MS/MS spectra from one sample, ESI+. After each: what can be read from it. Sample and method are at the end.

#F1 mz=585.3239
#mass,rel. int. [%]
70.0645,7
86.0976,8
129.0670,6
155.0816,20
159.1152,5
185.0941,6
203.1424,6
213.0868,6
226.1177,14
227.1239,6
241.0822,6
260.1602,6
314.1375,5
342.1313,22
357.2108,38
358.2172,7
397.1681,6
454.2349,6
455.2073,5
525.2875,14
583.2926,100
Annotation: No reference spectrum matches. No formula scored well. Small ions: 86.0976 C5H12N+, 70.0645 C4H8N+. It comes off at 200 s.

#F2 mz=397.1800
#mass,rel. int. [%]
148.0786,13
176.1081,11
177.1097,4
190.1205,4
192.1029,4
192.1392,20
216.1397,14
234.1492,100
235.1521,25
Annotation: Ion formula probably C19H29N2O5S+. It comes off at 218 s.
Peaks:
- 234.1492 C14H20NO2+
- 216.1397 C14H18NO+
- 192.1392 C12H18NO+
- 192.1029 C11H14NO2+
- 176.1081 C11H14NO+
- 148.0786 C6H14NOS+

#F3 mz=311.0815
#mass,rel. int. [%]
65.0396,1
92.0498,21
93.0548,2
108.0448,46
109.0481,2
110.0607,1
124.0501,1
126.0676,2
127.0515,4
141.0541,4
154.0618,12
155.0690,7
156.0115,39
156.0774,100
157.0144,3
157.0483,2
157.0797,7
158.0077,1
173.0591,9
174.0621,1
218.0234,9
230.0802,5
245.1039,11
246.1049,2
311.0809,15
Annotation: Likely Sulfadimethoxine, COc1cc(NS(=O)(=O)c2ccc(N)cc2)nc(OC)n1 (C12H14N4O4S, [M+H]+). It comes off at 234 s.
Structure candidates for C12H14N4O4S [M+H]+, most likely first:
- 0.79 Sulfadimethoxine, COc1cc(NS(=O)(=O)c2ccc(N)cc2)nc(OC)n1
- 0.09 sulphamoprine, COc1cc(OC)nc(NS(=O)(=O)c2ccc(N)cc2)n1
- 0.05 Sulfadoxine, COc1ncnc(NS(=O)(=O)c2ccc(N)cc2)c1OC
- 0.07 other
Peaks:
- 311.0809 precursor
- 245.1039 C12H13N4O2+ (H2O2S lost)
- 218.0234 C6H8N3O4S+ from *S(=O)(=O)Nc1cc(OC)nc(OC)n1
- 156.0774 C6H10N3O2+ from *Nc1cc(OC)nc(OC)n1
- 156.0115 C6H6NO2S+ from *S(=O)(=O)c1ccc(N)cc1
- 154.0618 C6H8N3O2+ from *Nc1cc(OC)nc(OC)n1
- 141.0541 C7H9O3+
- 127.0515 C5H7N2O2+
- 108.0448 C6H6NO+
- 92.0498 C6H6N+ from *c1ccc(N)cc1

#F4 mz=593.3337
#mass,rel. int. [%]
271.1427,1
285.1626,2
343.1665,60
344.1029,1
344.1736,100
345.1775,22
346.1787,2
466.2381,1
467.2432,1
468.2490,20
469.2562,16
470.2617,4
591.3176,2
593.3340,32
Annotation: C33H45N4O6+; most likely C33H44N4O6 as [M+H]+. No structure assigned. Likely class: Tetrapyrroles and derivatives. It comes off at 246 s.
Structure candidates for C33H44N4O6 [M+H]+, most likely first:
- 0.16 CCC1=C(C)C(Cc2[nH]c(C=C3N=C(CC4NC(=O)C(C)C4CC)C(C)=C3CCC(=O)O)c(CCC(=O)O)c2C)NC1=O (in silico)
- 0.84 other
Peaks:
- 593.3340 precursor
- 469.2562 C28H37O6+
- 468.2490 C26H34N3O5+
- 344.1736 C19H24N2O4+•
- 343.1665 C19H23N2O4+

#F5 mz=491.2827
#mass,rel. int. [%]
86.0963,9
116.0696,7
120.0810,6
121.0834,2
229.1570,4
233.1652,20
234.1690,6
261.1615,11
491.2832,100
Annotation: Ion formula probably C27H40N4NaOS+. This scan alone may not settle the call. It comes off at 250 s.
Peaks:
- 491.2832 precursor
- 233.1652 C14H21N2O+
- 229.1570 C14H22NaO+
- 120.0810 C8H10N+
- 86.0963 C5H12N+

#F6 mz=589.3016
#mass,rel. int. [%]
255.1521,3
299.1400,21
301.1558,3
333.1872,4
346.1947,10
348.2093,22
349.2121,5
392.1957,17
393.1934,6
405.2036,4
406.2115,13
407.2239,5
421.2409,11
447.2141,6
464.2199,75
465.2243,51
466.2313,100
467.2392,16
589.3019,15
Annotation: C33H41N4O6+; most likely C33H40N4O6 as [M+H]+. No structure assigned. Likely class: Tetrapyrroles and derivatives. It comes off at 278 s.
Structure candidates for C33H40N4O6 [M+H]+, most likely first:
- 0.13 CC=C1C(=CC2=NC(=Cc3[nH]c(CC4NC(=O)C(CC)=C4C)c(C)c3CCC(=O)O)C(CCC(=O)O)=C2C)NC(=O)C1C (in silico)
- 0.87 other
Peaks:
- 589.3019 precursor
- 467.2392 C26H33N3O5+•
- 466.2313 C26H32N3O5+
- 465.2243 C28H33O6+
- 447.2141 C28H31O5+
- 406.2115 C24H28N3O3+
- 393.1934 C22H25N4O3+
- 392.1957 C23H26N3O3+
- 346.1947 C24H26O2+•
- 299.1400 C17H19N2O3+

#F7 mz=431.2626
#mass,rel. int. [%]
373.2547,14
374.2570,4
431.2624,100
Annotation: Ion formula probably C20H40NaO8+. It comes off at 350 s.
Peaks:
- 431.2624 precursor
- 373.2547 C18H38NaO6+ (C2H2O2 lost)

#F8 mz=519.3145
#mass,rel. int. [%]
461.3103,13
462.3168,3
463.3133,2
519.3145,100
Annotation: [M+Na]+ of C24H48O10; best candidate, uncertain: CCCCCCCCOCCOCCOCCOCCOCCOCCOCCOCC(=O)O. Likely class: Carboxylic acids and derivatives. It comes off at 352 s.
Structure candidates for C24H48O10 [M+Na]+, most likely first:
- 0.60 CCCCCCCCOCCOCCOCCOCCOCCOCCOCCOCC(=O)O
- 0.40 other

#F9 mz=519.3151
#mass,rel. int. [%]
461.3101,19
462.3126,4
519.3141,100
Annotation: [M+Na]+ of C24H48O10; best candidate, uncertain: CCCCCCCCOCCOCCOCCOCCOCCOCCOCCOCC(=O)O. Likely class: Carboxylic acids and derivatives. It comes off at 354 s.
Structure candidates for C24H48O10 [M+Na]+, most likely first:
- 0.60 CCCCCCCCOCCOCCOCCOCCOCCOCCOCCOCC(=O)O
- 0.40 other

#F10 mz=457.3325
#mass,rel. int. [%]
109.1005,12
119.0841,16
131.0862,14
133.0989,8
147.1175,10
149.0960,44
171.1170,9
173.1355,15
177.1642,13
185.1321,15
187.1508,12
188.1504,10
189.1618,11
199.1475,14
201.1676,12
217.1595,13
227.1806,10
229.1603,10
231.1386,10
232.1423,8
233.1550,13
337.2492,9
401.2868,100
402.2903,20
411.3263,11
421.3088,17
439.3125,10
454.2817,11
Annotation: Ion formula probably C29H45O4+. It comes off at 396 s.

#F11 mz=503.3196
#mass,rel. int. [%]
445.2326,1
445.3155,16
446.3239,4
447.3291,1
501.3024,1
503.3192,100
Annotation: Ion formula probably C24H48NaO9+. It comes off at 397 s.
Structure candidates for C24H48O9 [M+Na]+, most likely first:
- 0.43 CCCCCCCCCCOCCOCCOCCOCCOCCOCCOCC(=O)O
- 0.57 other

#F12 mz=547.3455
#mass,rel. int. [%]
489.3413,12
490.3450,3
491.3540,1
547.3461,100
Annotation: C26H52NaO10+; most likely C26H52O10 as [M+Na]+. No structure assigned. It comes off at 397 s.
Structure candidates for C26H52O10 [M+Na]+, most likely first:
- 0.46 CCCCCCCCCCOCCOCCOCCOCCOCCOCCOCCOCC(=O)O
- 0.54 other

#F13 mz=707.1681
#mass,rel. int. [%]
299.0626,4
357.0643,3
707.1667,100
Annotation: Likely siloxane background ion. This scan alone may not settle the call. It comes off at 573 s.

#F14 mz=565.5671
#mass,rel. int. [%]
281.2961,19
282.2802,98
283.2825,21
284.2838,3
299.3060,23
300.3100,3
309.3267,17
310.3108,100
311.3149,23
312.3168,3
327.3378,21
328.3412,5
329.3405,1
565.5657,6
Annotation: [M+H]+ of C36H72N2O2; probably N-[2-(hexadecanoylamino)ethyl]octadecanamide, CCCCCCCCCCCCCCCCCC(=O)NCCNC(=O)CCCCCCCCCCCCCCC or a near isomer. Likely class: Fatty Acyls. It comes off at 576 s.
Structure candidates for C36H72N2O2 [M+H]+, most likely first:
- 0.73 N-[2-(hexadecanoylamino)ethyl]octadecanamide, CCCCCCCCCCCCCCCCCC(=O)NCCNC(=O)CCCCCCCCCCCCCCC
- 0.27 other
Peaks:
- 565.5657 precursor
- 327.3378 C20H43N2O+
- 310.3108 C20H40NO+
- 309.3267 C20H41N2+
- 299.3060 C18H39N2O+
- 282.2802 C18H36NO+
- 281.2961 C18H37N2+

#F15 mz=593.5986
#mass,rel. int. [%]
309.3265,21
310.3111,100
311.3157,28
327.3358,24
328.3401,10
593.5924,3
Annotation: [M+H]+ of C38H76N2O2; probably CCCCCCCCCCCCCCCCCC(=O)NCCNC(=O)CCCCCCCCCCCCCCCCC or a near isomer. Likely class: Fatty Acyls. It comes off at 595 s.
Structure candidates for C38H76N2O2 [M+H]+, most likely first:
- 0.75 CCCCCCCCCCCCCCCCCC(=O)NCCNC(=O)CCCCCCCCCCCCCCCCC
- 0.25 other
Peaks:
- 593.5924 precursor
- 327.3358 C20H43N2O+
- 310.3111 C20H40NO+
- 309.3265 C20H41N2+

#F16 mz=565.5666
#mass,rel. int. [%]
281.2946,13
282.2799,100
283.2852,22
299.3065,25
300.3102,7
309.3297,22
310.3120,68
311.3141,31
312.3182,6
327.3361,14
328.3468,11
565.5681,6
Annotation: [M+H]+ of C36H72N2O2; probably N-[2-(hexadecanoylamino)ethyl]octadecanamide, CCCCCCCCCCCCCCCCCC(=O)NCCNC(=O)CCCCCCCCCCCCCCC or a near isomer. It comes off at 608 s.
Structure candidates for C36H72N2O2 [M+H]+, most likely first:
- 0.73 N-[2-(hexadecanoylamino)ethyl]octadecanamide, CCCCCCCCCCCCCCCCCC(=O)NCCNC(=O)CCCCCCCCCCCCCCC
- 0.27 other
Peaks:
- 565.5681 precursor
- 327.3361 C20H43N2O+
- 310.3120 C20H40NO+
- 299.3065 C18H39N2O+
- 282.2799 C18H36NO+
- 281.2946 C18H37N2+

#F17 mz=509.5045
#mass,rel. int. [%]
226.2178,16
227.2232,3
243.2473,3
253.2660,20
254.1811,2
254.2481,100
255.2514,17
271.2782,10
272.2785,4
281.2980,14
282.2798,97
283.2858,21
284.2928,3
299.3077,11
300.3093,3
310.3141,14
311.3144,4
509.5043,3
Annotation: Tentatively N-[2-(tetradecanoylamino)ethyl]hexadecanamide, CCCCCCCCCCCCCCCC(=O)NCCNC(=O)CCCCCCCCCCCCC or a related isomer (C32H64N2O2, [M+H]+). It comes off at 636 s.
Structure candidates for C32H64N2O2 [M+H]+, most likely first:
- 0.50 N-[2-(tetradecanoylamino)ethyl]hexadecanamide, CCCCCCCCCCCCCCCC(=O)NCCNC(=O)CCCCCCCCCCCCC
- 0.50 other
Peaks:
- 509.5043 precursor
- 299.3077 C18H39N2O+
- 282.2798 C18H36NO+
- 254.2481 C16H32NO+
- 253.2660 C16H33N2+
- 226.2178 C14H28NO+

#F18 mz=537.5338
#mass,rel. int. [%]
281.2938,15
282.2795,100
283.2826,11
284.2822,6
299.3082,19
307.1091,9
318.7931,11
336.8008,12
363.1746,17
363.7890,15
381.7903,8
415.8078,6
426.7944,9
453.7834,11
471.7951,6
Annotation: Tentatively N-[2-(hexadecanoylamino)ethyl]hexadecanamide, CCCCCCCCCCCCCCCC(=O)NCCNC(=O)CCCCCCCCCCCCCCC or a related isomer (C34H68N2O2, [M+H]+). It comes off at 658 s.
Structure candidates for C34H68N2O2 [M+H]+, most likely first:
- 0.63 N-[2-(hexadecanoylamino)ethyl]hexadecanamide, CCCCCCCCCCCCCCCC(=O)NCCNC(=O)CCCCCCCCCCCCCCC
- 0.37 other
Peaks:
- 299.3082 C18H39N2O+
- 282.2795 C18H36NO+
- 281.2938 C18H37N2+

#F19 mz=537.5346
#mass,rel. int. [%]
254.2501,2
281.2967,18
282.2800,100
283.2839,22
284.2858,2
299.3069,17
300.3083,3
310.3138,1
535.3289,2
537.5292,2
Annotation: Tentatively N-[2-(hexadecanoylamino)ethyl]hexadecanamide, CCCCCCCCCCCCCCCC(=O)NCCNC(=O)CCCCCCCCCCCCCCC or a related isomer (C34H68N2O2, [M+H]+). It comes off at 682 s.
Structure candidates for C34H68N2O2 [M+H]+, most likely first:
- 0.68 N-[2-(hexadecanoylamino)ethyl]hexadecanamide, CCCCCCCCCCCCCCCC(=O)NCCNC(=O)CCCCCCCCCCCCCCC
- 0.32 other
Peaks:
- 299.3069 C18H39N2O+
- 282.2800 C18H36NO+
- 281.2967 C18H37N2+

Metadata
Sample origin: Mus musculus
Instrument: maXis
This injection: treatment: DREADD stimulation; material: cecal content; genotype: ChAT-Cre; method: C18 UHPLC maXis positive; time: post-injection day 10; latitude and longitude as deposited: 34.15 N, 118.14 W; extract: 50% methanol
Data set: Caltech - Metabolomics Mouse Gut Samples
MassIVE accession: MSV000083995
